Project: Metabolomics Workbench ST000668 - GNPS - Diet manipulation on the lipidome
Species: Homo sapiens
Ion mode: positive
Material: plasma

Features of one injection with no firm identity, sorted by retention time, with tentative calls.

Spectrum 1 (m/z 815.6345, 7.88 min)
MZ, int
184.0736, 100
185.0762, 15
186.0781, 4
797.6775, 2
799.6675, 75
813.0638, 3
Probably PC 38:2, C46H88NO8P, as [M+H]+. The selected precursor is its M+1 isotope peak. (p = 0.74)

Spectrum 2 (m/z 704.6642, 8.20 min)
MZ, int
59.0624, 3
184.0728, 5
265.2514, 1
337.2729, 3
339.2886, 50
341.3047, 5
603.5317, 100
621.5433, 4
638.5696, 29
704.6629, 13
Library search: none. Formula candidates: C44H86N3O3+, score 0.29.

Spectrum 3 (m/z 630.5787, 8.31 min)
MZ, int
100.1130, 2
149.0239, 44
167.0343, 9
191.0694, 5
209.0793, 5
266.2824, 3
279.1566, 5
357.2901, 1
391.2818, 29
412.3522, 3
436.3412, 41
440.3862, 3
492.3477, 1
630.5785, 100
Ion formula probably C39H77NNaO3+. Another ion of the same compound would help confirm this.

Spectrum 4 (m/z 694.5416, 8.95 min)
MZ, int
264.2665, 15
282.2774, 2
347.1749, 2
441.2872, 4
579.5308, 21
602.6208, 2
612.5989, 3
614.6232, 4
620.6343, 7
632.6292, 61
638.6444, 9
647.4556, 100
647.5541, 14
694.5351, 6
Ion formula probably C37H77NO8P+. This scan alone may not settle the call. Much of the strong signal is not assigned to this ion.

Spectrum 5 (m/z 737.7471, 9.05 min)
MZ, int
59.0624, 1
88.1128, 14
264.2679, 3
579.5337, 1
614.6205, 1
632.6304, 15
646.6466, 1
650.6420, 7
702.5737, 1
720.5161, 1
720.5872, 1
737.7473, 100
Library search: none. Formula candidates: C47H97N2O3+, score 0.29. By mass alone: 88.1128 C5H14N+.

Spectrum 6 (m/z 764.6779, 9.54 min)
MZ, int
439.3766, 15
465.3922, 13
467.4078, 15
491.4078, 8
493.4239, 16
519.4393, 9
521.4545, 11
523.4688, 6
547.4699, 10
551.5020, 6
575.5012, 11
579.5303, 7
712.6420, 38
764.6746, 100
Ion formula probably C47H90NO6+. Likely class: Glycerolipids. (p = 0.83).
Peak formulas, by exact mass: 764.6746 = C47H90NO6+ precursor | 712.6420 = C43H86NO6+ | 579.5303 = C37H71O4+ | 575.5012 = C37H67O4+ | 551.5020 = C35H67O4+ | 547.4699 = C35H63O4+ | 523.4688 = C33H63O4+ | 521.4545 = C33H61O4+ | 519.4393 = C33H59O4+ | 493.4239 = C31H57O4+ | 491.4078 = C31H55O4+ | 467.4078 = C29H55O4+ | 465.3922 = C29H53O4+ | 439.3766 = C27H51O4+

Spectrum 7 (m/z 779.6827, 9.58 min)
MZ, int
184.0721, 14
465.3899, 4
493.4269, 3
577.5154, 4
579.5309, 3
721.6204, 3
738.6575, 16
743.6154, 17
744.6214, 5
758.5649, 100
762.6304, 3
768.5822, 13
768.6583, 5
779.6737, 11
Ion formula probably C47H91N2O6+. Another ion of the same compound would help confirm this. Much of the strong signal is not assigned to this ion.

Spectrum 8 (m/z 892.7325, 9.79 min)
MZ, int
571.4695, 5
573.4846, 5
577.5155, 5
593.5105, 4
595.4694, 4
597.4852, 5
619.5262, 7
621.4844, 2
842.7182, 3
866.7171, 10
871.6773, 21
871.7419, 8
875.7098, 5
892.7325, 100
Composition C57H98NO6+; not identified further. Likely class: Glycerolipids. (p = 0.99).
Peak formulas, by exact mass: 892.7325 = C57H98NO6+ precursor | 875.7098 = C57H95O6+ | 866.7171 = C55H96NO6+ | 842.7182 = C53H96NO6+ | 621.4844 = C41H65O4+ | 619.5262 = C39H71O5+ | 597.4852 = C39H65O4+ | 595.4694 = C39H63O4+ | 593.5105 = C37H69O5+ | 577.5155 = C37H69O4+ | 573.4846 = C37H65O4+ | 571.4695 = C37H63O4+

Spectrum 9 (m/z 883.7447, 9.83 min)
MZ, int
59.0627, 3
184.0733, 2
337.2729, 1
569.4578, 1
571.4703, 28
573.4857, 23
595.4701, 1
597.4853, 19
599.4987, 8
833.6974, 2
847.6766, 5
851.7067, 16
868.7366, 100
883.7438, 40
Ion formula probably C55H99N2O6+. Another ion of the same compound would help confirm this.

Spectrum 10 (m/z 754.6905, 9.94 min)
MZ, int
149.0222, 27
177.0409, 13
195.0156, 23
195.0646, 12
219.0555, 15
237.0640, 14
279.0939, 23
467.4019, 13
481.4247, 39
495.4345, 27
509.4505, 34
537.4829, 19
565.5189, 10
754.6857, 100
Ion formula probably C46H92NO6+.

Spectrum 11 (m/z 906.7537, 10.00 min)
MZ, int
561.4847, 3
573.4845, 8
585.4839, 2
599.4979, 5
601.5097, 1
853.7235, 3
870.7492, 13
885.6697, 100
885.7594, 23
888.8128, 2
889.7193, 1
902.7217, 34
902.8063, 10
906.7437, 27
Ion formula probably C58H100NO6+. This scan alone may not settle the call. Much of the strong signal is not assigned to this ion.

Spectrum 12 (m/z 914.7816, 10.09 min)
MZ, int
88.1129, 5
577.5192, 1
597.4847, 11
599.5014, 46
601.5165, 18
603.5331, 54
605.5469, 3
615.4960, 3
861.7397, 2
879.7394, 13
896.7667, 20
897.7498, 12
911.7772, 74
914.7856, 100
Ion formula probably C57H104NO7+. Another ion of the same compound would help confirm this. (p = 0.55).
Peak formulas, by exact mass: 914.7856 = C57H104NO7+ precursor | 897.7498 = C57H101O7+ | 896.7667 = C57H102NO6+ | 879.7394 = C57H99O6+ | 603.5331 = C39H71O4+ | 601.5165 = C39H69O4+ | 599.5014 = C39H67O4+ | 597.4847 = C39H65O4+ | 88.1129 = C5H14N+

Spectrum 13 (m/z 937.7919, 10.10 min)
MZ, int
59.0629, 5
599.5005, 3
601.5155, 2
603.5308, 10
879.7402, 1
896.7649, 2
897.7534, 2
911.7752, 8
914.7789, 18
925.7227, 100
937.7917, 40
Ion formula probably C59H105N2O6+. Another ion of the same compound would help confirm this. Much of the strong signal is not assigned to this ion.

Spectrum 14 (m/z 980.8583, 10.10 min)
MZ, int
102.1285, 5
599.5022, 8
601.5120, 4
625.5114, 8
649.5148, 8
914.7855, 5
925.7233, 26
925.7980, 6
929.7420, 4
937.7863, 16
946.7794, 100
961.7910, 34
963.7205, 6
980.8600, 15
Ion formula probably C63H114NO6+. This scan alone may not settle the call. Much of the strong signal is not assigned to this ion.

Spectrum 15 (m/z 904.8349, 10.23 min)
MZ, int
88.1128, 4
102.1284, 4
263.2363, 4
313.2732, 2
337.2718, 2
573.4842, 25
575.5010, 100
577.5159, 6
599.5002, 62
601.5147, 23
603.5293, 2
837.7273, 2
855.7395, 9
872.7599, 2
Ion formula probably C57H110NO6+.

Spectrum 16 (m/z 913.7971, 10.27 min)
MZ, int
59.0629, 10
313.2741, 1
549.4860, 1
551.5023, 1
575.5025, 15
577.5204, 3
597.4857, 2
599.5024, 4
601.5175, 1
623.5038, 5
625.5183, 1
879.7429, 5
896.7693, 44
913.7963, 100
Ion formula probably C57H105N2O6+. (p = 0.56).
Peak formulas, by exact mass: 913.7963 = C57H105N2O6+ precursor | 896.7693 = C57H102NO6+ | 577.5204 = C37H69O4+ | 575.5025 = C37H67O4+

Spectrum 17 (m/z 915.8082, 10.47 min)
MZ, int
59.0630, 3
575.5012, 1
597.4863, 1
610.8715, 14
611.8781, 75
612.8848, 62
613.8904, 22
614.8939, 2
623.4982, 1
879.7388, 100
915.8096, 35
Ion formula probably C57H107N2O6+. Another ion of the same compound would help confirm this. Much of the strong signal is not assigned to this ion.

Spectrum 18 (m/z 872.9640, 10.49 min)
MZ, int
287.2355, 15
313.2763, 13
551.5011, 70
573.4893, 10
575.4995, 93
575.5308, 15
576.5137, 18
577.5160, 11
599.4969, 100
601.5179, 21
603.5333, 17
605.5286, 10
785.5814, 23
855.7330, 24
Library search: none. No confident formula.

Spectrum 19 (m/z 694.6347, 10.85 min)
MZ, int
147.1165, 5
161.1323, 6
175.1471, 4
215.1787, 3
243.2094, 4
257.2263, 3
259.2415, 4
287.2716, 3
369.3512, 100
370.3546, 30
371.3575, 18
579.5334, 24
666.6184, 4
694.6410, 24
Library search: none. No confident formula. By mass alone: 161.1323 C12H17+, 147.1165 C11H15+.

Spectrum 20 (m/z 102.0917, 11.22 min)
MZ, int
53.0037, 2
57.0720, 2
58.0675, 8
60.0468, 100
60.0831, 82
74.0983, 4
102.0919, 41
Ion formula probably C5H12NO+.

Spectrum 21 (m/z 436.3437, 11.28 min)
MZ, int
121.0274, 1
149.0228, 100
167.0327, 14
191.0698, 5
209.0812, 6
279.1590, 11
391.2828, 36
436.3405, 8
Ion C26H46NO4+, likely [M+NH4]+ of C26H42O4; structure open. Likely class: Benzene and substituted derivatives. This scan alone may not settle the call. (p = 0.81).
Peak formulas, by exact mass: 436.3405 = C26H46NO4+ precursor | 391.2828 = C24H39O4+ | 279.1590 = C16H23O4+ | 209.0812 = C11H13O4+ | 191.0698 = C11H11O3+ | 167.0327 = C8H7O4+ | 149.0228 = C8H5O3+

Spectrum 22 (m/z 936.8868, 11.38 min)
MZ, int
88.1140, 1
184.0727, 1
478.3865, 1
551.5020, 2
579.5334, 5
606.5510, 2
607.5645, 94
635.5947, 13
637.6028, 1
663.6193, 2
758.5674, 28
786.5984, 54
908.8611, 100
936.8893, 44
Ion formula probably C59H116NO6+. Likely class: Glycerolipids. The selected precursor is its M+2 isotope peak. (p = 0.89)

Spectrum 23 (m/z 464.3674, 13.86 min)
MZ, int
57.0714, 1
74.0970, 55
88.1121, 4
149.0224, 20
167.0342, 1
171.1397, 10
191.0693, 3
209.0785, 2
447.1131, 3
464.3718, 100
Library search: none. No confident formula. By mass alone: 88.1121 C5H14N+, 74.0970 C4H12N+.

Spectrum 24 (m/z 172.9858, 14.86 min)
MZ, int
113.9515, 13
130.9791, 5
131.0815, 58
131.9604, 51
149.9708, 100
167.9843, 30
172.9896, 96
Reads as inorganic or metal-containing ion. (p = 0.80)

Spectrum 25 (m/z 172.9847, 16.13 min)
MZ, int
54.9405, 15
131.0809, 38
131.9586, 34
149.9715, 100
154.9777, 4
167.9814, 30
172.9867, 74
Reads as inorganic or metal-containing ion. (p = 0.80)

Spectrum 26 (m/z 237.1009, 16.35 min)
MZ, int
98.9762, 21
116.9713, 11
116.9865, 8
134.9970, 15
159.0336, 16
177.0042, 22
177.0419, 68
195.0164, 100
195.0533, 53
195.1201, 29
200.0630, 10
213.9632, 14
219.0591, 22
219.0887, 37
Reads as metal adduct ion. (p = 0.78)
